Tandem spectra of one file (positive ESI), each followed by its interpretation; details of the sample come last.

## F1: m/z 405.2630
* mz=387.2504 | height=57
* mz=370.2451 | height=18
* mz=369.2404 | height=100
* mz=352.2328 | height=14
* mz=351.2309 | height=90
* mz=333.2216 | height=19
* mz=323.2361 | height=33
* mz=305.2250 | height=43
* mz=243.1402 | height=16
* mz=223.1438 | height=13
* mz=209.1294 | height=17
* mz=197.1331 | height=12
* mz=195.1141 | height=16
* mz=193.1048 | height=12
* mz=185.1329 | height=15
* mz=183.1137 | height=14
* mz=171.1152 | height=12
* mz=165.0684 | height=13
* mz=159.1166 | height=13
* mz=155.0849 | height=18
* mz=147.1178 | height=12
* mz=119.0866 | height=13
Likely formula C24H36O5 ([M+H]+, ion C24H37O5+). Likely class: Steroids and steroid derivatives. Estimated probability 0.81. Retention time: 178 s.
Peaks:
  387.2504 = C24H35O4+ (H2O lost)
  369.2404 = C24H33O3+ (2 H2O lost)
  351.2309 = C24H31O2+ (3 H2O lost)
  323.2361 = C23H31O+ (CH6O4 lost)
  305.2250 = C23H29+
  171.1152 = C13H15+
  165.0684 = C13H9+
  159.1166 = C12H15+
  155.0849 = C12H11+
Possible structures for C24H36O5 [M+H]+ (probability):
  12alpha-hydroxy-3,7-diketocholanic acid, CC(CCC(=O)O)C1CCC2C3C(=O)CC4CC(=O)CCC4(C)C3CC(O)C12C (0.15)
  3alpha,12alpha-Dihydroxy-6-oxo-5beta-chol-7-en-24-oic Acid, CC(CCC(=O)O)C1CCC2C3=CC(=O)C4CC(O)CCC4(C)C3CC(O)C21C (0.09)
  6,7-diketolithocholic acid, CC(CCC(=O)O)C1CCC2C3C(=O)C(=O)C4CC(O)CCC4(C)C3CCC12C (0.04)
  3alpha-Hydroxy-1,7-dioxo-5beta-cholan-24-oic Acid, CC(CCC(=O)O)C1CCC2C3C(=O)CC4CC(O)CC(=O)C4(C)C3CCC12C (0.04)
  2beta,3beta-Dihydroxy-6-oxo-5alpha-chol-7-en-24-oic acid, CC(CCC(=O)O)C1CCC2C3=CC(=O)C4CC(O)C(O)CC4(C)C3CCC21C (0.03)
  other (0.65)

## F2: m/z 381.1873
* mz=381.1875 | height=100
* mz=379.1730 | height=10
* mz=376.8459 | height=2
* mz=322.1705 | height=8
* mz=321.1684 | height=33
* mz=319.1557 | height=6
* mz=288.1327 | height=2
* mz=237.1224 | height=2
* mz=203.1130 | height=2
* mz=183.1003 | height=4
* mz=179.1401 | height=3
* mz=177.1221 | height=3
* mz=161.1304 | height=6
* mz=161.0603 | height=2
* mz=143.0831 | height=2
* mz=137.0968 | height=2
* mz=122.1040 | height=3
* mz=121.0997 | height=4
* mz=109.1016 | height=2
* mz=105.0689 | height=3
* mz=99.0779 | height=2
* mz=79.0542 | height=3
Best ion formula, uncertain: C18H30NaO7+. Estimated probability 0.66. Retention time: 189 s.
Peaks:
  381.1875 = C18H30NaO7+ precursor
  321.1684 = C18H25O5+ (H5NaO2 lost)
  183.1003 = C10H15O3+
  179.1401 = C10H20NaO+
  121.0997 = C9H13+
  109.1016 = C8H13+
  105.0689 = C8H9+
  79.0542 = C6H7+

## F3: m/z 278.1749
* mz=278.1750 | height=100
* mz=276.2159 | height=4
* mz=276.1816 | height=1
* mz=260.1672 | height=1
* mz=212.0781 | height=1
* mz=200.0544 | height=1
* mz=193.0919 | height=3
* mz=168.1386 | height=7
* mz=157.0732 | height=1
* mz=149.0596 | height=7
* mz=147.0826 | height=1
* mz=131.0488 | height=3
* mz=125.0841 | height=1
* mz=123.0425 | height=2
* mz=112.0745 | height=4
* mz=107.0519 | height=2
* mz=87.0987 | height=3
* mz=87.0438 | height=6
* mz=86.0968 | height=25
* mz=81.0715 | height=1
Likely formula C16H23NO3 ([M+H]+, ion C16H24NO3+). Estimated probability 0.87. Retention time: 172 s.
Peaks:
  278.1750 = C16H24NO3+ precursor
  168.1386 = C10H18NO+
  149.0596 = C9H9O2+
  131.0488 = C9H7O+
  112.0745 = C6H10NO+
  87.0438 = C4H7O2+
  86.0968 = C5H12N+

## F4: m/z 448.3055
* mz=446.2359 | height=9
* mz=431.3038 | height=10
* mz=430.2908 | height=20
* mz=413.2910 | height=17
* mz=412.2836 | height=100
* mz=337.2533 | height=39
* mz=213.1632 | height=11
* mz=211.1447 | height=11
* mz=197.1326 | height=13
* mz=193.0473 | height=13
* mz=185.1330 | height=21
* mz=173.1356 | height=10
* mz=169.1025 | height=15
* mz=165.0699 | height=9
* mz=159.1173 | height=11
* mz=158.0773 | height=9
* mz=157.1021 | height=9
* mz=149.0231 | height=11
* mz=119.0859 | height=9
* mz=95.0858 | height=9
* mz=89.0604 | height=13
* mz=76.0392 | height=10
Composition C26H42NO5+; not identified further. Retention time: 182 s.

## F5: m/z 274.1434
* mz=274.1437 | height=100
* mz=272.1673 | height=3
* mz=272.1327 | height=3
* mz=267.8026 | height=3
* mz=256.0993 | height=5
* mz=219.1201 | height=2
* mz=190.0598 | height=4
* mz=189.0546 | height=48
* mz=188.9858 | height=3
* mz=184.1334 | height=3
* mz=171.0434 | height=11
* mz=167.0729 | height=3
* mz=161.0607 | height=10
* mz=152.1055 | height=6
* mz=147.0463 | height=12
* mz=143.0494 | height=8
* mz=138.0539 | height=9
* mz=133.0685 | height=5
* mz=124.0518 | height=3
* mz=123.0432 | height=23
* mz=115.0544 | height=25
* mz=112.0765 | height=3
Tentatively O=C(C=CC=Cc1ccc(O)c(O)c1)N1CCCCC1 (C16H19NO3, [M+H]+). Estimated probability 0.61. Retention time: 179 s.
Peaks:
  274.1437 = C16H20NO3+ precursor
  189.0546 = C11H9O3+ (C5H11N lost)
  171.0434 = C11H7O2+
  152.1055 = C9H14NO+
  143.0494 = C10H7O+
  138.0539 = C7H8NO2+
  123.0432 = C7H7O2+
  115.0544 = C9H7+
Possible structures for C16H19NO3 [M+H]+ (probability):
  O=C(C=CC=Cc1ccc(O)c(O)c1)N1CCCCC1 (0.61)
  O=C(C=CC=Cc1cccc(O)c1O)N1CCCCC1 (in silico) (0.03)
  other (0.36)

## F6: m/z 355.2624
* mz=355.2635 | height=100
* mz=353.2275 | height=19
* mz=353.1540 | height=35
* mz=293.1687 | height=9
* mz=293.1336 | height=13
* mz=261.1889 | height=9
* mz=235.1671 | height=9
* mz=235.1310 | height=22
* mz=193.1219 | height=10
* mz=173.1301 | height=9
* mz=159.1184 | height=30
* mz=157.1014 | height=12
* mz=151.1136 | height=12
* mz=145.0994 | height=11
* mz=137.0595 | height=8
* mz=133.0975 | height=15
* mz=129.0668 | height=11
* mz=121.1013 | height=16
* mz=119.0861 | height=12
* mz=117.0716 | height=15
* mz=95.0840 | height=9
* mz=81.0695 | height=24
Composition C24H35O2+; not identified further. May be an in-source fragment. Retention time: 174 s.

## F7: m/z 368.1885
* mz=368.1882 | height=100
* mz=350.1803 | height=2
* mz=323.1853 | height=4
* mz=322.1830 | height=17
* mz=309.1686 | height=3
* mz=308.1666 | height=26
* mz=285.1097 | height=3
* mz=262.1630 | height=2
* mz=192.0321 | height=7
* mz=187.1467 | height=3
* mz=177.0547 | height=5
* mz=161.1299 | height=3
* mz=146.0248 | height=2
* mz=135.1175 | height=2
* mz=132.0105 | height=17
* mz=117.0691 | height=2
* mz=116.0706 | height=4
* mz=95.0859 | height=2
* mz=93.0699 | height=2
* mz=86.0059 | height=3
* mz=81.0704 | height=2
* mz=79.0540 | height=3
Likely formula C19H29NO4S ([M+H]+, ion C19H30NO4S+). Estimated probability 0.88. Retention time: 191 s.
Peaks:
  368.1882 = C19H30NO4S+ precursor
  322.1830 = C18H28NO2S+ (CH2O2 lost)
  308.1666 = C17H26NO2S+ (C2H4O2 lost)
  192.0321 = C6H10NO4S+
  187.1467 = C14H19+
  177.0547 = C10H9O3+
  132.0105 = C4H6NO2S+
  117.0691 = C9H9+
  116.0706 = C5H10NO2+
  95.0859 = C7H11+
  93.0699 = C7H9+
  86.0059 = C3H4NS+
  81.0704 = C6H9+
  79.0540 = C6H7+

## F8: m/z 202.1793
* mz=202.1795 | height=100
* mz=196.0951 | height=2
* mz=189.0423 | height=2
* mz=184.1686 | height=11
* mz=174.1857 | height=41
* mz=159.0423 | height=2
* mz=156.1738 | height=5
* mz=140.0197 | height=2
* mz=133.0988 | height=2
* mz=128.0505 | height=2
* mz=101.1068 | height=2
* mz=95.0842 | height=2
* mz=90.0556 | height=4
Composition C11H24NO2+; not identified further. This scan alone may not settle the call. Retention time: 186 s.

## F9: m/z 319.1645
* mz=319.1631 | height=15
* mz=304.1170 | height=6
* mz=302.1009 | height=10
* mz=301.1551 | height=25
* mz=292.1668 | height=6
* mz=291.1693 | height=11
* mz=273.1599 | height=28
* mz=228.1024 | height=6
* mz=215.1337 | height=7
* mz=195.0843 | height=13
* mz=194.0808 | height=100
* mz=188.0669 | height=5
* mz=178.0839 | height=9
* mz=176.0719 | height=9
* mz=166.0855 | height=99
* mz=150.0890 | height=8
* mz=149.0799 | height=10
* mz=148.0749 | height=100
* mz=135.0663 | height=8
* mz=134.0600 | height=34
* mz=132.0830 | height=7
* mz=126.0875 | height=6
Likely formula C17H22N2O4 ([M+H]+, ion C17H23N2O4+). Estimated probability 0.84. Retention time: 158 s.
Peaks:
  319.1631 = C17H23N2O4+ precursor
  291.1693 = C16H23N2O3+ (CO lost)
  273.1599 = C16H21N2O2+ (CH2O2 lost)
  194.0808 = C10H12NO3+
  166.0855 = C9H12NO2+
  148.0749 = C9H10NO+
  134.0600 = C8H8NO+

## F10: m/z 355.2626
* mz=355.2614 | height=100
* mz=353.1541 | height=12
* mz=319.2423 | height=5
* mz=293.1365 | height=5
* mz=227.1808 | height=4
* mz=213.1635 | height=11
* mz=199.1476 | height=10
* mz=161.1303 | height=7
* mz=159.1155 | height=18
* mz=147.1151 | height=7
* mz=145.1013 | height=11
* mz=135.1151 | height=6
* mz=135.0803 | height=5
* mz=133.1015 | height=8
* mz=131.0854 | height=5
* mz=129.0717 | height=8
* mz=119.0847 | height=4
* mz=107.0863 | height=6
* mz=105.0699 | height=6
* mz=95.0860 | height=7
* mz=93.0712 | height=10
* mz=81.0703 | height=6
Composition C24H35O2+; not identified further. This scan alone may not settle the call. Estimated probability 0.98. Retention time: 178 s.
Peaks:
  355.2614 = C24H35O2+ precursor
  213.1635 = C16H21+
  199.1476 = C15H19+
  159.1155 = C12H15+
  145.1013 = C11H13+
  135.0803 = C9H11O+
  133.1015 = C10H13+
  131.0854 = C10H11+
  119.0847 = C9H11+
  105.0699 = C8H9+
  95.0860 = C7H11+
  81.0703 = C6H9+

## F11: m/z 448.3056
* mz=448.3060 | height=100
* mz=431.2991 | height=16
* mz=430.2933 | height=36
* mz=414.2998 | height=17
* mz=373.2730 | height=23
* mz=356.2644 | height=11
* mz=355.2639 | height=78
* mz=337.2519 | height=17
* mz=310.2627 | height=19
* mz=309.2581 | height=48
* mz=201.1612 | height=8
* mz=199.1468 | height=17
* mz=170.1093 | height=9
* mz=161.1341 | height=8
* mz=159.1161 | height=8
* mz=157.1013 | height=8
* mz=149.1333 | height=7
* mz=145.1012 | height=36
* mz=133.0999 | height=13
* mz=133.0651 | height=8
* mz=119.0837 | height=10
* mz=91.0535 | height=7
Composition C26H42NO5+; not identified further. This scan alone may not settle the call. Retention time: 191 s.

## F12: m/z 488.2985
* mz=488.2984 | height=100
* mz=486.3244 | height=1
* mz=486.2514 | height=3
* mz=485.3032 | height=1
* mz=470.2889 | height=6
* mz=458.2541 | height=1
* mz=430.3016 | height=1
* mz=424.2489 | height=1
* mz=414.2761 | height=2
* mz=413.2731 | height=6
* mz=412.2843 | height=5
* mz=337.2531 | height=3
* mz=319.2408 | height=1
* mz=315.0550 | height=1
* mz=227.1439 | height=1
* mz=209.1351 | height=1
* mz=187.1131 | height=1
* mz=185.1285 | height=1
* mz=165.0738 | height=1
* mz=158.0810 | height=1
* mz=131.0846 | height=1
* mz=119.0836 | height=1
Tentatively glycocholic acid, CC(CCC(=O)NCC(=O)O)C1CCC2C3C(O)CC4CC(O)CCC4(C)C3CC(O)C12C or a related isomer (C26H43NO6, [M+Na]+). Retention time: 181 s.

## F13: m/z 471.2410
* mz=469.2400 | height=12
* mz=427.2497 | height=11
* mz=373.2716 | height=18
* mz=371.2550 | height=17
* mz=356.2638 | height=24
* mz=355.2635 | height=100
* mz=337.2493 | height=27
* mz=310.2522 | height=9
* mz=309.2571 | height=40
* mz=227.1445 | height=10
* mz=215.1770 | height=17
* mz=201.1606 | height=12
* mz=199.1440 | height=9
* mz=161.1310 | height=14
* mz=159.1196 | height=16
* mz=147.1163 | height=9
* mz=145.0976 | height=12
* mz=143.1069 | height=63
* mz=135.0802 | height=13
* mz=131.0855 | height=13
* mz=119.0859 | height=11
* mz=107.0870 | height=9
Best ion formula, uncertain: C24H39O7S+. Likely class: Steroids and steroid derivatives. Estimated probability 0.57. Retention time: 177 s.
Peaks:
  427.2497 = C23H39O5S+ (CO2 lost)
  373.2716 = C24H37O3+ (H2O4S lost)
  371.2550 = C24H35O3+ (H4O4S lost)
  355.2635 = C21H39O2S+
  309.2571 = C23H33+
  161.1310 = C12H17+
  159.1196 = C9H19S+
  147.1163 = C11H15+
  143.1069 = C8H15O2+
  135.0802 = C9H11O+
  131.0855 = C10H11+
  119.0859 = C9H11+

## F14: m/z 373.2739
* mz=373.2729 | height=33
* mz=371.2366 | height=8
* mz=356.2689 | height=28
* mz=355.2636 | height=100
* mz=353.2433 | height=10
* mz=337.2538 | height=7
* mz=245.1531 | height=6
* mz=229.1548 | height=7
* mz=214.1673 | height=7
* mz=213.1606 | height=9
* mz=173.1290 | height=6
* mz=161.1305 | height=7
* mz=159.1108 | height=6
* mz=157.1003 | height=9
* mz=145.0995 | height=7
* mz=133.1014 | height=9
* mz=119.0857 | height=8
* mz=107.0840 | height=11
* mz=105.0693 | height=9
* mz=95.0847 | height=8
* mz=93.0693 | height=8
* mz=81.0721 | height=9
Composition C24H37O3+; not identified further. Retention time: 179 s.

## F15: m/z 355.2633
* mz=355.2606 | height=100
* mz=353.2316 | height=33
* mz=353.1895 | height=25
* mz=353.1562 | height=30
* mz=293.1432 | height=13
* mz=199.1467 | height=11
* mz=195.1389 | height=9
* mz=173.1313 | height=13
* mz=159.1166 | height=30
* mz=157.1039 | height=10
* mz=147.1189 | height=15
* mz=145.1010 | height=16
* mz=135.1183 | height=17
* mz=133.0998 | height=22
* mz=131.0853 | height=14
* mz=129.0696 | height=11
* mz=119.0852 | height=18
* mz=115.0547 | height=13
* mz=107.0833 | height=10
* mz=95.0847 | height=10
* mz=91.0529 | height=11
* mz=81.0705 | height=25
Best ion formula, uncertain: C24H35O2+. May be an in-source fragment. Retention time: 180 s.

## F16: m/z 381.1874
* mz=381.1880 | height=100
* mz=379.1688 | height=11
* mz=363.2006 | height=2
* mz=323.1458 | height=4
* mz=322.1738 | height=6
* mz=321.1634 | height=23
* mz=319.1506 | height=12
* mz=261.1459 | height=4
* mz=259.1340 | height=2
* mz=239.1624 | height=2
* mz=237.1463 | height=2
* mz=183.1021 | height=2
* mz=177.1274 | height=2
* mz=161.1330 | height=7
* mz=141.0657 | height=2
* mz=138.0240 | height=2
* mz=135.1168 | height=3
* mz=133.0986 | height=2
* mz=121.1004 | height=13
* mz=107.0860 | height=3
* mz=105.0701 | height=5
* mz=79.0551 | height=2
Likely formula C18H30O7 ([M+Na]+, ion C18H30NaO7+). Estimated probability 0.94. Retention time: 188 s.
Peaks:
  381.1880 = C18H30NaO7+ precursor
  323.1458 = C15H24NaO6+ (C3H6O lost)
  319.1506 = C16H24NaO5+ (C2H6O2 lost)
  261.1459 = C14H22NaO3+
  239.1624 = C14H23O3+
  237.1463 = C12H22NaO3+
  177.1274 = C12H17O+
  135.1168 = C10H15+
  121.1004 = C9H13+
  107.0860 = C8H11+
  105.0701 = C8H9+
Possible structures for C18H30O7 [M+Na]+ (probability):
  2-[6-(2,4-diacetyloxybutyl)-3-methyloxan-2-yl]ethyl acetate, CC(=O)OCCC(CC1CCC(C)C(CCOC(C)=O)O1)OC(C)=O (0.15)
  other (0.85)

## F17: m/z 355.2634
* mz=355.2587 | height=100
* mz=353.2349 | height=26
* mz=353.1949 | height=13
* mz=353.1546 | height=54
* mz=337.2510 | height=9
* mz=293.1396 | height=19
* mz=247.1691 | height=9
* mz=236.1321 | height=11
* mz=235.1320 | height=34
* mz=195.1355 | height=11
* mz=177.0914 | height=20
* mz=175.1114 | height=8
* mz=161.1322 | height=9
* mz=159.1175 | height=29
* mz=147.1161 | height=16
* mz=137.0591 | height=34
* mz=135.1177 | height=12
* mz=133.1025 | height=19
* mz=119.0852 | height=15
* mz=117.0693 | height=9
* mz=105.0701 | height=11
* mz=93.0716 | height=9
Mass differences fit H2O to 337.2510. Small ions: 161.1322 C12H17+, 147.1161 C11H15+, 119.0852 C9H11+, 117.0693 C9H9+, 105.0701 C8H9+. No formula scored well. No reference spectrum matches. Retention time: 175 s.

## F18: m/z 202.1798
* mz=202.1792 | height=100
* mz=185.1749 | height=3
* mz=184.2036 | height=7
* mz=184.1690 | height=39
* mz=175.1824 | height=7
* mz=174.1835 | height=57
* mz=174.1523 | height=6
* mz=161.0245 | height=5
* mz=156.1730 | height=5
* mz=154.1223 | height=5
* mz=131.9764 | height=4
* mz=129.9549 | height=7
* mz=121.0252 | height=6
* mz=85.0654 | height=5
Composition C11H24NO2+; not identified further. This scan alone may not settle the call. Retention time: 188 s.

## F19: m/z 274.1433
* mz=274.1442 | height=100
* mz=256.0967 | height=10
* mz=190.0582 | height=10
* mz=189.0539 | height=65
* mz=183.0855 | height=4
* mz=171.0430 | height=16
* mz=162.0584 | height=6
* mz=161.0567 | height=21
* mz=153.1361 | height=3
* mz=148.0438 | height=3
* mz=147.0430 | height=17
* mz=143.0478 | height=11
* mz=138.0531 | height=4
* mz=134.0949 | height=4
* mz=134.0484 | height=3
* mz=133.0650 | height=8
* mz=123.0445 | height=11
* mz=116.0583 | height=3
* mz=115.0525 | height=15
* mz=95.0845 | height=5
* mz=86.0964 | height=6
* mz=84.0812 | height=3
Composition C16H20NO3+; not identified further. This scan alone may not settle the call. Estimated probability 0.97. Retention time: 178 s.
Peaks:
  274.1442 = C16H20NO3+ precursor
  189.0539 = C11H9O3+ (C5H11N lost)
  171.0430 = C11H7O2+
  147.0430 = C9H7O2+
  143.0478 = C10H7O+
  133.0650 = C9H9O+
  123.0445 = C7H7O2+
  95.0845 = C7H11+
  86.0964 = C5H12N+
  84.0812 = C5H10N+

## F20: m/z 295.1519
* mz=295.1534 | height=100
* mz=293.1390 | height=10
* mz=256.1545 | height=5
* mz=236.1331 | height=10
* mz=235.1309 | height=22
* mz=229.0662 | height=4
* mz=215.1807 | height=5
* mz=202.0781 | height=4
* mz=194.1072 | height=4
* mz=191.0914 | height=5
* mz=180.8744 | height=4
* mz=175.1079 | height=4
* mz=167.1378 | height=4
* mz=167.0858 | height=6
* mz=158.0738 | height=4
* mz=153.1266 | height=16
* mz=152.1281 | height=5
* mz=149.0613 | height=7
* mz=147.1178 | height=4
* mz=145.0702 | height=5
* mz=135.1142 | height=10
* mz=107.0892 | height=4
Mass differences fit C2H4O2 to 235.1309. Small ions: 153.1266 C10H17O+. No formula scored well. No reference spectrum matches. Retention time: 179 s.

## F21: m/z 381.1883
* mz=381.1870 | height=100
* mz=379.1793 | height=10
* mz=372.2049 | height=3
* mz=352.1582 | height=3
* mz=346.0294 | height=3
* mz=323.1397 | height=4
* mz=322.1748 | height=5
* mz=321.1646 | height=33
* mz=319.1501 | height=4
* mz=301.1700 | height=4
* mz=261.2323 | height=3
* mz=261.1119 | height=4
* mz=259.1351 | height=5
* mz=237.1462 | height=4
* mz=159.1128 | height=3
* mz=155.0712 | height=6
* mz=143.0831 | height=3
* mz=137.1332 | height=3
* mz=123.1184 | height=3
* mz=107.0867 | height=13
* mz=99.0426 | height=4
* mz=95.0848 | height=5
Best ion formula, uncertain: C18H30NaO7+. Estimated probability 0.78. Retention time: 190 s.
Peaks:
  381.1870 = C18H30NaO7+ precursor
  321.1646 = C16H26NaO5+ (C2H4O2 lost)
  319.1501 = C16H24NaO5+ (C2H6O2 lost)
  261.1119 = C15H17O4+
  237.1462 = C12H22NaO3+
  95.0848 = C7H11+

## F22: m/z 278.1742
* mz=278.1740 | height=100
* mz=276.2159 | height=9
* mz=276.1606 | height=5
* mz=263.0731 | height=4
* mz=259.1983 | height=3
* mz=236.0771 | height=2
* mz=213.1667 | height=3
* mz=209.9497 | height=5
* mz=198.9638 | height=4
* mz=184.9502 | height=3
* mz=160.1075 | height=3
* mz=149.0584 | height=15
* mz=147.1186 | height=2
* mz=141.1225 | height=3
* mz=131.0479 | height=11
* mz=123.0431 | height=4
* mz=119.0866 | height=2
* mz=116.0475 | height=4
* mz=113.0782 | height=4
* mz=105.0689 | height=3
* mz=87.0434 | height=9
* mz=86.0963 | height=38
Likely formula C16H23NO3 ([M+H]+, ion C16H24NO3+). Estimated probability 0.77. Retention time: 173 s.
Peaks:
  278.1740 = C16H24NO3+ precursor
  149.0584 = C9H9O2+
  131.0479 = C9H7O+
  123.0431 = C7H7O2+
  105.0689 = C8H9+
  87.0434 = C4H7O2+
  86.0963 = C5H12N+

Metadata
Organism or sample type: Homo sapiens
Mass spectrometer: maXis
Treatment: diet with fewer than 10 types of plants
Method: maXis QTOF LC-MS
Project: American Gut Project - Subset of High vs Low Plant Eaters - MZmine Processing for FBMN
